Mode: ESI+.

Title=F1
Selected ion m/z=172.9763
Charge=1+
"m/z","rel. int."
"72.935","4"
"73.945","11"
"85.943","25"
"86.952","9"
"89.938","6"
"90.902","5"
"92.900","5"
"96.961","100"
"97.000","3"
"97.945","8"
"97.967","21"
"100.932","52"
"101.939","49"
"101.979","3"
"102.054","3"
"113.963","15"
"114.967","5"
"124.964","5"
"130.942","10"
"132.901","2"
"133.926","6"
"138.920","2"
Reads as inorganic or metal-containing ion. Retention time: 0.6 min.

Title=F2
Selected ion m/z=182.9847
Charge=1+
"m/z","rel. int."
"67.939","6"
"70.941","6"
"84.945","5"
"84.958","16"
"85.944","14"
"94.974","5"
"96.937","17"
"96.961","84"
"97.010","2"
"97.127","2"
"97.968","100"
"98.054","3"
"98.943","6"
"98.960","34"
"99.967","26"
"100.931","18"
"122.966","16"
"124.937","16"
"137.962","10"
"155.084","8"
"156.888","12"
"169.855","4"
Reads as inorganic or metal-containing ion. Retention time: 0.7 min.

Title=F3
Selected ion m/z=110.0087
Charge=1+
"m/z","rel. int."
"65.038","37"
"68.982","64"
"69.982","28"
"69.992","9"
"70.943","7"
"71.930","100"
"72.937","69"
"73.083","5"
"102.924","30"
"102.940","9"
Reads as inorganic or metal-containing ion. Retention time: 0.7 min.

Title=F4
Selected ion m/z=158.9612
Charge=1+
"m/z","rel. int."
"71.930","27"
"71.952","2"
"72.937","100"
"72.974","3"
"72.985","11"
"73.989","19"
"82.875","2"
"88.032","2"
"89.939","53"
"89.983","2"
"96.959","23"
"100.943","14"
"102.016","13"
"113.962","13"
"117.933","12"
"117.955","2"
Reads as inorganic or metal-containing ion. Retention time: 0.6 min.

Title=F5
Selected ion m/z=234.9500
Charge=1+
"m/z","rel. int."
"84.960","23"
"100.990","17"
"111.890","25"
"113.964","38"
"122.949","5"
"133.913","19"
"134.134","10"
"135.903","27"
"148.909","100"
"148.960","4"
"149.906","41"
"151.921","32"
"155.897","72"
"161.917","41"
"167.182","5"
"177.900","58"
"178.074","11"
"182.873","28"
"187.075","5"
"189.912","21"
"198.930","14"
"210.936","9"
Reads as inorganic or metal-containing ion. Retention time: 0.7 min.

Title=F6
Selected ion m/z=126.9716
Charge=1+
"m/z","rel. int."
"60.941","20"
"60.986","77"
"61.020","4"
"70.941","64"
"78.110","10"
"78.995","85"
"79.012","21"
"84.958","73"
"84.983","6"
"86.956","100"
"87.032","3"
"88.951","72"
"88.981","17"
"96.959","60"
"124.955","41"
Reads as inorganic or metal-containing ion. Retention time: 0.6 min.

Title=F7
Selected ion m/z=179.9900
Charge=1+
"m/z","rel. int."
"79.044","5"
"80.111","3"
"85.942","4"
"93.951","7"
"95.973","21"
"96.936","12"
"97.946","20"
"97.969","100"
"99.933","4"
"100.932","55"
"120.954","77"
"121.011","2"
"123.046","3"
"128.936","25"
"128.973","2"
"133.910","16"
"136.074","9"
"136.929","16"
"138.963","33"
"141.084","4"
Reads as inorganic or metal-containing ion. Retention time: 0.7 min.

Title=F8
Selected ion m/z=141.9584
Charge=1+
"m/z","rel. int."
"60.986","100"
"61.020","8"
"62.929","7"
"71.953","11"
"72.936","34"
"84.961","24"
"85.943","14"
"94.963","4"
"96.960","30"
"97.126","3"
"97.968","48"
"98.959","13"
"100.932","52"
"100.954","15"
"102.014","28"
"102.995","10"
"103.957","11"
Reads as inorganic or metal-containing ion. Retention time: 0.6 min.

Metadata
Species: Homo sapiens
Instrument: 6540 Q-TOF LC/MS
Sample: time: 16 h; material: MAIT cells (CD161+ TCR Va7.2+), intracellular extract; treatment: IL-12/IL-18 cytokines
Study: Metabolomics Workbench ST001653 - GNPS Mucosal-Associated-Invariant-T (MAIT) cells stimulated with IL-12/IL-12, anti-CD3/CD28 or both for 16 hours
